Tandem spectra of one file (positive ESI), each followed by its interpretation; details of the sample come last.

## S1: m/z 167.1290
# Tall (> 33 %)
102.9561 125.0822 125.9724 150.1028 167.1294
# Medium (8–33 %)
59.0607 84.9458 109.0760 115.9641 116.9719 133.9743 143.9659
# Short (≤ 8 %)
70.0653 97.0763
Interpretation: The ion is C8H15N4+. Retention 17.1 min.

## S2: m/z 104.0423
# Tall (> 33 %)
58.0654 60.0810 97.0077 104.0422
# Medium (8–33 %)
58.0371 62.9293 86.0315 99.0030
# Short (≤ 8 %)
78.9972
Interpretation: Tentative composition C4H7O3+. What was isolated is the M+1 isotope of that ion. Retention 19.9 min.

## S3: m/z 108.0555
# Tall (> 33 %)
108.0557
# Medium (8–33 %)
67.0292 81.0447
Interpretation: Tentative composition C5H6N3+. Estimated probability 0.70. Retention 16.4 min.
Peak assignments: 108.0557 C5H6N3+ precursor; 81.0447 C4H5N2+; 67.0292 C3H3N2+

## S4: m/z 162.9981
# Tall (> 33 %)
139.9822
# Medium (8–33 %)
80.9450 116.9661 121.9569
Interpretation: Reads as inorganic or metal-containing ion. Estimated probability 0.80. Retention 18.2 min.

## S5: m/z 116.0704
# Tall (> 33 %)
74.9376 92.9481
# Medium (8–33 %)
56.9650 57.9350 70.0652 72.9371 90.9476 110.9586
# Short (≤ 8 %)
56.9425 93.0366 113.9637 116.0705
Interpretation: The ion is C5H10NO2+. Some main peaks are unassigned, so the spectrum may be mixed. Retention 18.6 min.

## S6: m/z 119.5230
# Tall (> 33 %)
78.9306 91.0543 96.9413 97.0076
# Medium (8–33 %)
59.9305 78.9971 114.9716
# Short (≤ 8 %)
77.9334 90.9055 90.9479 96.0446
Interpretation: Unknown. Retention 18.5 min.

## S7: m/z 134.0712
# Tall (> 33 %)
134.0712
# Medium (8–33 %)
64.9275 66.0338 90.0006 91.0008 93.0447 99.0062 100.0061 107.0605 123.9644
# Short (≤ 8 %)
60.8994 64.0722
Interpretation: Tentative composition C7H8N3+. Another ion of the same compound would help confirm this. Retention 16.9 min.

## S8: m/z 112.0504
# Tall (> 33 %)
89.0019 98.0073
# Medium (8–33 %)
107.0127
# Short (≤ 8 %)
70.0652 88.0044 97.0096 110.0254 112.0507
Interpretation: Tentative composition C4H6N3O+. The call may need more than this one scan. Some main peaks are unassigned, so the spectrum may be mixed. Retention 16.7 min.

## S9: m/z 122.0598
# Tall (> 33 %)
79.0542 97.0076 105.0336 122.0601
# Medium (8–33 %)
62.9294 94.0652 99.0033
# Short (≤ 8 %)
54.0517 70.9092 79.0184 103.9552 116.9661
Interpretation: Tentatively Benzamide, NC(=O)c1ccccc1 or a related isomer (C7H7NO, [M+H]+). Estimated probability 0.66. Retention 20.0 min.
Structure candidates for C7H7NO [M+H]+, most likely first: Benzamide, NC(=O)c1ccccc1: 0.33; 4-azatricyclo[3.3.0.02,8]oct-6-en-3-one, O=C1NC2C=CC3C1C23: 0.17; 2-azabicyclo[2.2.2]octa-5,7-dien-3-one, O=C1NC2C=CC1C=C2: 0.07; 5-isocyanatocyclohexa-1,3-diene, O=C=NC1C=CC=CC1: 0.03; something else: 0.40
Peak assignments: 122.0601 C7H8NO+ precursor; 105.0336 C7H5O+; 94.0652 C6H8N+; 79.0542 C6H7+; 79.0184 C5H3O+

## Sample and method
Species: Homo sapiens
Method: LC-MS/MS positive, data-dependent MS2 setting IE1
Material: breast milk
Title: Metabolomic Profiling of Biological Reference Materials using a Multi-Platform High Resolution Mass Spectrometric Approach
Tags: Metabolomics, Biofluid
Accession: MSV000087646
